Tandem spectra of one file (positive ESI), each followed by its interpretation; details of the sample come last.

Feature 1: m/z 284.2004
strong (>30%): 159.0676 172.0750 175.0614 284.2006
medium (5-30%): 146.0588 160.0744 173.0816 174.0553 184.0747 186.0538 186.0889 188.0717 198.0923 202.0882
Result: Likely calcium adduct ion: CaC13H30N3O+. Retention time: 6.3 min.

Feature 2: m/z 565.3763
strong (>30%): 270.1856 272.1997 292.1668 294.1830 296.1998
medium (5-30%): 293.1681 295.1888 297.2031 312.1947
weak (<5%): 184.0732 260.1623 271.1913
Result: Ion formula probably C36H50N2NaO2+. Retention time: 6.4 min.
Annotated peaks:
- 184.0732: C10H11NNaO+
- 272.1997: C18H26NO+
- 292.1668: C18H23NNaO+
- 296.1998: C20H26NO+
- 312.1947: C20H26NO2+

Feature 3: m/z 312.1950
strong (>30%): 158.0598 184.0753 186.0541 312.1951
medium (5-30%): 159.0656 172.0753 185.0808 187.0573 200.0706 201.0783
Result: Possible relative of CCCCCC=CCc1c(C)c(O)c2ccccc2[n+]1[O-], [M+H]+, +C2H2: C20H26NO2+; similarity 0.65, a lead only. Ranked ion formulas (unconfirmed): C20H26NO2+ (score 0.88, explains 68%). Top candidate: [M+H]+ of C20H25NO2. Assuming C20H26NO2+: main product ions: 200.0706 C12H10NO2+, 186.0541 C11H8NO2+, 184.0753 C12H10NO+, 172.0753 C11H10NO+, 158.0598 C10H8NO+. Retention time: 6.4 min.

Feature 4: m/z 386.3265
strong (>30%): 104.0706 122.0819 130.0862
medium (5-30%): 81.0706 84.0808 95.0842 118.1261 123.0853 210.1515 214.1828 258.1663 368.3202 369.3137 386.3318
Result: The ion is C22H44NO4+. Retention time: 6.4 min.

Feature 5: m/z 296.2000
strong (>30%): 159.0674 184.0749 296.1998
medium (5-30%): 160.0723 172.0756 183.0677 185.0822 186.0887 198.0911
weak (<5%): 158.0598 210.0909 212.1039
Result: Ranked ion formulas (unconfirmed): C20H26NO+ (score 0.86, explains 79%). Top candidate: [M+H]+ of C20H25NO. Assuming C20H26NO+: fragments: 210.0909 C14H12NO+, 198.0911 C13H12NO+, 184.0749 C12H10NO+, 172.0756 C11H10NO+, 158.0598 C10H8NO+. Retention time: 6.5 min.

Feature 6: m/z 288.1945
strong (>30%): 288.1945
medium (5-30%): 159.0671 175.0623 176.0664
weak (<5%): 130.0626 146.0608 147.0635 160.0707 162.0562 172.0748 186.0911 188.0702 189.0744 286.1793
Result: The ion is C18H26NO2+. Class: Quinolines and derivatives. This scan alone may not settle the call. Retention time: 6.5 min.
Annotated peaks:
- 159.0671: C10H9NO+•
- 172.0748: C11H10NO+ loss of C7H16O
- 175.0623: C10H9NO2+•
- 186.0911: C12H12NO+ loss of C6H14O
- 188.0702: C11H10NO2+ loss of C7H16
- 288.1945: C18H26NO2+ (precursor)

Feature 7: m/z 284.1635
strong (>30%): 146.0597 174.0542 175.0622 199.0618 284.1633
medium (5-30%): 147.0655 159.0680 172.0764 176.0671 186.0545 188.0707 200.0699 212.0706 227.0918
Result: The ion is C18H22NO2+. This scan alone may not settle the call. Retention time: 6.5 min.
Annotated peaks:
- 146.0597: C9H8NO+ loss of C9H14O
- 159.0680: C10H9NO+•
- 174.0542: C10H8NO2+ loss of C8H14
- 175.0622: C10H9NO2+•
- 186.0545: C11H8NO2+ loss of C7H14
- 188.0707: C11H10NO2+ loss of C7H12
- 199.0618: C12H9NO2+•
- 200.0699: C12H10NO2+ loss of C6H12
- 212.0706: C13H10NO2+ loss of C5H12
- 284.1633: C18H22NO2+ (precursor)
Chance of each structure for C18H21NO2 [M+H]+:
- 13% CCCCCC=CC=Cc1cc(=O)c2ccccc2n1O (in silico)
- 87% not listed

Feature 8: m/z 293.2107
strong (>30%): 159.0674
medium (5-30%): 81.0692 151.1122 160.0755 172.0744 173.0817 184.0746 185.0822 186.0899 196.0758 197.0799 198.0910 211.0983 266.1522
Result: Ion formula probably C18H29O3+. The call may need more than this one scan. Much of the strong signal is not assigned to this ion. Retention time: 6.5 min.

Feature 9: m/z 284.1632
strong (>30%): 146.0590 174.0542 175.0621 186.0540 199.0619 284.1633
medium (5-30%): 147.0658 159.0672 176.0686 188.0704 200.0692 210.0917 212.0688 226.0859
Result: The ion is C18H22NO2+. This scan alone may not settle the call. Retention time: 6.5 min.
Annotated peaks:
- 146.0590: C9H8NO+ loss of C9H14O
- 174.0542: C10H8NO2+ loss of C8H14
- 175.0621: C10H9NO2+•
- 186.0540: C11H8NO2+ loss of C7H14
- 188.0704: C11H10NO2+ loss of C7H12
- 199.0619: C12H9NO2+•
- 200.0692: C12H10NO2+ loss of C6H12
- 212.0688: C13H10NO2+ loss of C5H12
- 226.0859: C14H12NO2+ loss of C4H10
- 284.1633: C18H22NO2+ (precursor)
Chance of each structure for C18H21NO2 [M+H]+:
- 13% CCCCCC=CC=Cc1cc(=O)c2ccccc2n1O (in silico)
- 87% not listed

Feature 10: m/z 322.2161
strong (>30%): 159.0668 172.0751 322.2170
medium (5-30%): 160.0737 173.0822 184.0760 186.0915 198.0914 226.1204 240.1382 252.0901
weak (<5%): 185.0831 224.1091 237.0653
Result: Ion formula probably C22H28NO+. Retention time: 6.6 min.
Annotated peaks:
- 159.0668: C10H9NO+•
- 172.0751: C11H10NO+ loss of C11H18
- 173.0822: C11H11NO+•
- 186.0915: C12H12NO+ loss of C10H16
- 198.0914: C13H12NO+ loss of C9H16
- 240.1382: C16H18NO+ loss of C6H10
- 322.2170: C22H28NO+ (precursor)
Chance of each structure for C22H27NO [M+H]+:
- 21% CCC=CCC=CCC=CCCCc1cc(=O)c2ccccc2[nH]1 (in silico)
- 79% not listed

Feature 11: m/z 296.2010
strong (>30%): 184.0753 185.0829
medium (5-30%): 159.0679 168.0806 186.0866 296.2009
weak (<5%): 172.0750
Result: Ranked ion formulas (unconfirmed): C20H26NO+ (score 0.74, explains 88%). Top candidate: [M+H]+ of C20H25NO. Assuming C20H26NO+: fragments: 184.0753 C12H10NO+, 172.0750 C11H10NO+, 168.0806 C12H10N+. Retention time: 6.6 min.

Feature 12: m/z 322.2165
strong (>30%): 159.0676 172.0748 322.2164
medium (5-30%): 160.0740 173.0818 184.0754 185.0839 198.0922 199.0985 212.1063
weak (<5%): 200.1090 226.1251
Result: Ion formula probably C22H28NO+. Retention time: 6.6 min.
Annotated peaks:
- 159.0676: C10H9NO+•
- 172.0748: C11H10NO+ loss of C11H18
- 184.0754: C12H10NO+ loss of C10H18
- 212.1063: C14H14NO+ loss of C8H14
- 322.2164: C22H28NO+ (precursor)
Chance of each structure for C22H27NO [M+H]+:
- 21% CCC=CCC=CCC=CCCCc1cc(=O)c2ccccc2[nH]1 (in silico)
- 79% not listed

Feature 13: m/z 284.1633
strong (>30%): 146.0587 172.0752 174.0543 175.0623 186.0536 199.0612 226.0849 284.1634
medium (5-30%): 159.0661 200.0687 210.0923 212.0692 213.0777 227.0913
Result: The ion is C18H22NO2+. This scan alone may not settle the call. Retention time: 6.6 min.
Annotated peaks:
- 146.0587: C9H8NO+ loss of C9H14O
- 172.0752: C11H10NO+ loss of C7H12O
- 174.0543: C10H8NO2+ loss of C8H14
- 175.0623: C10H9NO2+•
- 186.0536: C11H8NO2+ loss of C7H14
- 199.0612: C12H9NO2+•
- 212.0692: C13H10NO2+ loss of C5H12
- 213.0777: C13H11NO2+•
- 226.0849: C14H12NO2+ loss of C4H10
- 284.1634: C18H22NO2+ (precursor)
Chance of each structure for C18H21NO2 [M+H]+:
- 13% CCCCCC=CC=Cc1cc(=O)c2ccccc2n1O (in silico)
- 87% not listed

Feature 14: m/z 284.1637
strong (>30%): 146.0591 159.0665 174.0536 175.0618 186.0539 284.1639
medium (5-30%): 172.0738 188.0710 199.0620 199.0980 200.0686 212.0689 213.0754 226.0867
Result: The ion is C18H22NO2+. This scan alone may not settle the call. Retention time: 6.6 min.
Annotated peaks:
- 146.0591: C9H8NO+ loss of C9H14O
- 159.0665: C10H9NO+•
- 174.0536: C10H8NO2+ loss of C8H14
- 175.0618: C10H9NO2+•
- 186.0539: C11H8NO2+ loss of C7H14
- 199.0620: C12H9NO2+•
- 199.0980: C13H13NO+•
- 212.0689: C13H10NO2+ loss of C5H12
- 284.1639: C18H22NO2+ (precursor)
Chance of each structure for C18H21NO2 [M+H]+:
- 15% CCCCCC=CC=Cc1cc(=O)c2ccccc2n1O (in silico)
- 85% not listed

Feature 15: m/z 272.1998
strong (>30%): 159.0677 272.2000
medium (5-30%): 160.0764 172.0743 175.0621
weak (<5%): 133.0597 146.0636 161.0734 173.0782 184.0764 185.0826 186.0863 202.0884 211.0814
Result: Ion C18H26NO+, likely [M+H]+ of C18H25NO; structure open. This scan alone may not settle the call. Retention time: 6.6 min.
Annotated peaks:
- 159.0677: C10H9NO+•
- 172.0743: C11H10NO+ loss of C7H16
- 272.2000: C18H26NO+ (precursor)

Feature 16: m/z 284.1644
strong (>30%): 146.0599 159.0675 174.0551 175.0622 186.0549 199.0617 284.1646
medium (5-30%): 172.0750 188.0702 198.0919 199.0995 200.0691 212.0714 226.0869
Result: The ion is C18H22NO2+. This scan alone may not settle the call. Retention time: 6.6 min.
Annotated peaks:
- 146.0599: C9H8NO+ loss of C9H14O
- 159.0675: C10H9NO+•
- 172.0750: C11H10NO+ loss of C7H12O
- 174.0551: C10H8NO2+ loss of C8H14
- 175.0622: C10H9NO2+•
- 186.0549: C11H8NO2+ loss of C7H14
- 188.0702: C11H10NO2+ loss of C7H12
- 199.0617: C12H9NO2+•
- 200.0691: C12H10NO2+ loss of C6H12
- 284.1646: C18H22NO2+ (precursor)
Chance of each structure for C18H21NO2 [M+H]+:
- 13% CCCCCC=CC=Cc1cc(=O)c2ccccc2n1O (in silico)
- 87% not listed

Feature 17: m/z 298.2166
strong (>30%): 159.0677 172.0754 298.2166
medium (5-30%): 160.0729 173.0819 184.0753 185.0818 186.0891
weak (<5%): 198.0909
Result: Tentatively CCCCCCCCC=CCc1cc(=O)c2ccccc2[nH]1 or a related isomer (C20H27NO, [M+H]+). Class: Quinolines and derivatives. Retention time: 6.7 min.
Annotated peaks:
- 159.0677: C10H9NO+•
- 172.0754: C11H10NO+ loss of C9H18
- 173.0819: C11H11NO+•
- 184.0753: C12H10NO+ loss of C8H18
- 185.0818: C12H11NO+•
- 198.0909: C13H12NO+ loss of C7H16
- 298.2166: C20H28NO+ (precursor)
Chance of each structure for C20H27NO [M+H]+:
- 53% CCCCCCCCC=CCc1cc(=O)c2ccccc2[nH]1
- 6% 2-[(E)-dec-1-enyl]-1-methylquinolin-4-one, CCCCCCCCC=Cc1cc(=O)c2ccccc2n1C
- 4% 2-octyl-1-prop-1-enylquinolin-4-one, CC=Cn1c(CCCCCCCC)cc(=O)c2ccccc21
- 37% not listed

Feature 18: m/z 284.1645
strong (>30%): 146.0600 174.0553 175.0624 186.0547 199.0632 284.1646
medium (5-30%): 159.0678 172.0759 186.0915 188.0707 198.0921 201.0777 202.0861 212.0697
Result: The ion is C18H22NO2+. This scan alone may not settle the call. Retention time: 6.7 min.
Annotated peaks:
- 146.0600: C9H8NO+ loss of C9H14O
- 159.0678: C10H9NO+•
- 172.0759: C11H10NO+ loss of C7H12O
- 175.0624: C10H9NO2+•
- 186.0547: C11H8NO2+ loss of C7H14
- 186.0915: C12H12NO+ loss of C6H10O
- 188.0707: C11H10NO2+ loss of C7H12
- 201.0777: C12H11NO2+•
- 202.0861: C12H12NO2+ loss of C6H10
- 212.0697: C13H10NO2+ loss of C5H12
- 284.1646: C18H22NO2+ (precursor)
Chance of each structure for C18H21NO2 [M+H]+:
- 13% CCCCCC=CC=Cc1cc(=O)c2ccccc2n1O (in silico)
- 87% not listed

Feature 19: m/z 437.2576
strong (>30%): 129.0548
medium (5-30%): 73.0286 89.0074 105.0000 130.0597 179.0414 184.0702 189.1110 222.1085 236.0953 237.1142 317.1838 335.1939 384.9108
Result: Fragments with one fitting formula: 129.0548 C6H9O3+, 73.0286 C3H5O2+. Retention time: 6.7 min.

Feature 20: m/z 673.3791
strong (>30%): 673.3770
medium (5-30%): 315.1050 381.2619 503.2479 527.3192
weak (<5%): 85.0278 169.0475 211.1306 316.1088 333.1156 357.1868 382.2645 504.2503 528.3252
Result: Tentatively Rha-Rha-C10-C10, CCCCCCCC(CC(=O)O)OC(=O)CC(CCCCCCC)OC1OC(C)C(O)C(O)C1OC1OC(C)C(O)C(O)C1O or a related isomer (C32H58O13, [M+Na]+). Retention time: 6.7 min.
Annotated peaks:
- 85.0278: C4H5O2+
- 211.1306: C10H20NaO3+
- 357.1868: C16H30NaO7+
- 381.2619: C22H37O5+
- 503.2479: C24H39O11+ loss of C8H19NaO2
- 673.3770: C32H58NaO13+ (precursor)
Chance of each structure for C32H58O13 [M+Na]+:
- 67% Rha-Rha-C10-C10, CCCCCCCC(CC(=O)O)OC(=O)CC(CCCCCCC)OC1OC(C)C(O)C(O)C1OC1OC(C)C(O)C(O)C1O
- 6% CCCCCCCC(CC(=O)O)OC(=O)CC(CCCCCCC)OC1OC(C)C(O)C(OC2OC(C)C(O)C(O)C2O)C1O
- 5% CCCCCCCC(CC(=O)O)OC(=O)CC(CCCCCCC)OC1(OC2OC(C)C(O)C(O)C2O)COC(C)C(O)C1O
- 4% CCCCCC(C)C(CC(=O)O)OC(=O)CC(OC1OC(C)C(O)C(O)C1OC1OC(C)C(O)C(O)C1O)C(C)CCCCC
- 18% not listed

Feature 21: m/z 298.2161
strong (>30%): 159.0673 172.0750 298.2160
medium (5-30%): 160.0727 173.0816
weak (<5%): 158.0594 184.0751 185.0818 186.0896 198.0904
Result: Tentatively CCCCCCCCC=CCc1cc(=O)c2ccccc2[nH]1 or a related isomer (C20H27NO, [M+H]+). Retention time: 6.7 min.
Annotated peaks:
- 158.0594: C10H8NO+ loss of C10H20
- 159.0673: C10H9NO+•
- 172.0750: C11H10NO+ loss of C9H18
- 184.0751: C12H10NO+ loss of C8H18
- 198.0904: C13H12NO+ loss of C7H16
- 298.2160: C20H28NO+ (precursor)
Chance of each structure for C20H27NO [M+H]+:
- 53% CCCCCCCCC=CCc1cc(=O)c2ccccc2[nH]1
- 6% 2-[(E)-dec-1-enyl]-1-methylquinolin-4-one, CCCCCCCCC=Cc1cc(=O)c2ccccc2n1C
- 4% 2-octyl-1-prop-1-enylquinolin-4-one, CC=Cn1c(CCCCCCCC)cc(=O)c2ccccc21
- 37% not listed

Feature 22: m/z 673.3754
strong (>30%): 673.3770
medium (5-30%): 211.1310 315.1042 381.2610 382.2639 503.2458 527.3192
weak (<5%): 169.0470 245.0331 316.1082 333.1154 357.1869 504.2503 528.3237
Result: Tentatively Rha-Rha-C10-C10, CCCCCCCC(CC(=O)O)OC(=O)CC(CCCCCCC)OC1OC(C)C(O)C(O)C1OC1OC(C)C(O)C(O)C1O or a related isomer (C32H58O13, [M+Na]+). Retention time: 6.7 min.
Annotated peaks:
- 169.0470: C6H10NaO4+
- 211.1310: C12H19O3+
- 315.1042: C12H20NaO8+
- 357.1869: C16H30NaO7+
- 673.3770: C32H58NaO13+ (precursor)
Chance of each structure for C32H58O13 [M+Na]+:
- 67% Rha-Rha-C10-C10, CCCCCCCC(CC(=O)O)OC(=O)CC(CCCCCCC)OC1OC(C)C(O)C(O)C1OC1OC(C)C(O)C(O)C1O
- 6% CCCCCCCC(CC(=O)O)OC(=O)CC(CCCCCCC)OC1OC(C)C(O)C(OC2OC(C)C(O)C(O)C2O)C1O
- 5% CCCCCCCC(CC(=O)O)OC(=O)CC(CCCCCCC)OC1(OC2OC(C)C(O)C(O)C2O)COC(C)C(O)C1O
- 4% CCCCCC(C)C(CC(=O)O)OC(=O)CC(OC1OC(C)C(O)C(O)C1OC1OC(C)C(O)C(O)C1O)C(C)CCCCC
- 18% not listed

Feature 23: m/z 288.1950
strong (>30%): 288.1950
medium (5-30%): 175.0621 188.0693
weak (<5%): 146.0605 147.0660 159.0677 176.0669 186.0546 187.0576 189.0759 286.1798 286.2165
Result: The ion is C18H26NO2+. This scan alone may not settle the call. Retention time: 6.8 min.
Annotated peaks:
- 175.0621: C10H9NO2+•
- 188.0693: C11H10NO2+ loss of C7H16
- 288.1950: C18H26NO2+ (precursor)

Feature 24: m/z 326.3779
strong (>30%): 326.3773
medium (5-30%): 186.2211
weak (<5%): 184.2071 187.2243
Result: Likely Didecyl-dimethylammonium, CCCCCCCCCC[N+](C)(C)CCCCCCCCCC or a close isomer (C22H48N, [M]+). Retention time: 6.8 min.
Annotated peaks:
- 186.2211: C12H28N+ loss of C10H20
- 326.3773: C22H48N+ (precursor)
Chance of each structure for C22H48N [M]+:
- 81% Didecyl-dimethylammonium, CCCCCCCCCC[N+](C)(C)CCCCCCCCCC
- 19% not listed

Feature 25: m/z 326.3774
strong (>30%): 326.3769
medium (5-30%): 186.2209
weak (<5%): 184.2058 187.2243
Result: Likely Didecyl-dimethylammonium, CCCCCCCCCC[N+](C)(C)CCCCCCCCCC or a close isomer (C22H48N, [M]+). Retention time: 6.8 min.
Annotated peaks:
- 184.2058: C12H26N+ loss of C10H22
- 186.2209: C12H28N+ loss of C10H20
- 326.3769: C22H48N+ (precursor)
Chance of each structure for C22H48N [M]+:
- 81% Didecyl-dimethylammonium, CCCCCCCCCC[N+](C)(C)CCCCCCCCCC
- 19% not listed

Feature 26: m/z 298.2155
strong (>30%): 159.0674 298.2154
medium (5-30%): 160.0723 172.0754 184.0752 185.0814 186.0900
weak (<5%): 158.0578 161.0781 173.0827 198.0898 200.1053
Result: Tentatively CCCCCCCCC=CCc1cc(=O)c2ccccc2[nH]1 or a related isomer (C20H27NO, [M+H]+). Class: Quinolines and derivatives. Retention time: 6.8 min.
Annotated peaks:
- 159.0674: C10H9NO+•
- 172.0754: C11H10NO+ loss of C9H18
- 173.0827: C11H11NO+•
- 184.0752: C12H10NO+ loss of C8H18
- 186.0900: C12H12NO+ loss of C8H16
- 198.0898: C13H12NO+ loss of C7H16
- 200.1053: C13H14NO+ loss of C7H14
- 298.2154: C20H28NO+ (precursor)
Chance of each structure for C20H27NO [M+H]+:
- 52% CCCCCCCCC=CCc1cc(=O)c2ccccc2[nH]1
- 6% 2-[(E)-dec-1-enyl]-1-methylquinolin-4-one, CCCCCCCCC=Cc1cc(=O)c2ccccc2n1C
- 4% 2-octyl-1-prop-1-enylquinolin-4-one, CC=Cn1c(CCCCCCCC)cc(=O)c2ccccc21
- 38% not listed

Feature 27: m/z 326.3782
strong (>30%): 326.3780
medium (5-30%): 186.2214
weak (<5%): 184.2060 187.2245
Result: Likely Didecyl-dimethylammonium, CCCCCCCCCC[N+](C)(C)CCCCCCCCCC or a close isomer (C22H48N, [M]+). Retention time: 6.9 min.
Annotated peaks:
- 184.2060: C12H26N+ loss of C10H22
- 186.2214: C12H28N+ loss of C10H20
- 326.3780: C22H48N+ (precursor)
Chance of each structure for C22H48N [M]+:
- 81% Didecyl-dimethylammonium, CCCCCCCCCC[N+](C)(C)CCCCCCCCCC
- 19% not listed

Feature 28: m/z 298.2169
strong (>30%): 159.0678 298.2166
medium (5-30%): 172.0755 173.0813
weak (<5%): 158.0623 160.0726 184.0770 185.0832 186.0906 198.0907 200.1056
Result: Tentatively CCCCCCCCC=CCc1cc(=O)c2ccccc2[nH]1 or a related isomer (C20H27NO, [M+H]+). Retention time: 6.9 min.
Annotated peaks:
- 159.0678: C10H9NO+•
- 172.0755: C11H10NO+ loss of C9H18
- 186.0906: C12H12NO+ loss of C8H16
- 198.0907: C13H12NO+ loss of C7H16
- 200.1056: C13H14NO+ loss of C7H14
- 298.2166: C20H28NO+ (precursor)
Chance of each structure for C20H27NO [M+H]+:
- 52% CCCCCCCCC=CCc1cc(=O)c2ccccc2[nH]1
- 6% 2-[(E)-dec-1-enyl]-1-methylquinolin-4-one, CCCCCCCCC=Cc1cc(=O)c2ccccc2n1C
- 4% 2-octyl-1-prop-1-enylquinolin-4-one, CC=Cn1c(CCCCCCCC)cc(=O)c2ccccc21
- 38% not listed

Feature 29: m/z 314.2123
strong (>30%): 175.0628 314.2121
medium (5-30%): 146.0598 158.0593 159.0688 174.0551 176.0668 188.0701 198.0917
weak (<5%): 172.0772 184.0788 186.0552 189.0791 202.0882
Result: Ion C20H28NO2+, likely [M+H]+ of C20H27NO2; structure open. This scan alone may not settle the call. Retention time: 6.9 min.
Annotated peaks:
- 146.0598: C9H8NO+ loss of C11H20O
- 158.0593: C10H8NO+ loss of C10H20O
- 174.0551: C10H8NO2+ loss of C10H20
- 175.0628: C10H9NO2+•
- 186.0552: C11H8NO2+ loss of C9H20
- 188.0701: C11H10NO2+ loss of C9H18
- 314.2121: C20H28NO2+ (precursor)
Chance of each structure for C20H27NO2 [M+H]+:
- 26% 1-hydroxy-2-[(Z)-undec-4-enyl]quinolin-4-one, CCCCCCC=CCCCc1cc(=O)c2ccccc2n1O
- 11% 1-methoxy-3-methyl-2-[(E)-non-2-enyl]quinolin-4-one, CCCCCCC=CCc1c(C)c(=O)c2ccccc2n1OC
- 3% 2-((Z)-undec-4'-enyl)-4-hydroxyquinoline N-oxide, CCCCCCC=CCCCc1cc(O)c2ccccc2[n+]1[O-]
- 60% not listed

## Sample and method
Source: Pseudomonas aeruginosa
Acquired on: impact
Sample metadata: setting: static 24-well plate, 37 C; porcine gastric mucin % w/v: 1; time: 72 h; strain: PAO1; medium: ASMDM artificial sputum medium
Dataset: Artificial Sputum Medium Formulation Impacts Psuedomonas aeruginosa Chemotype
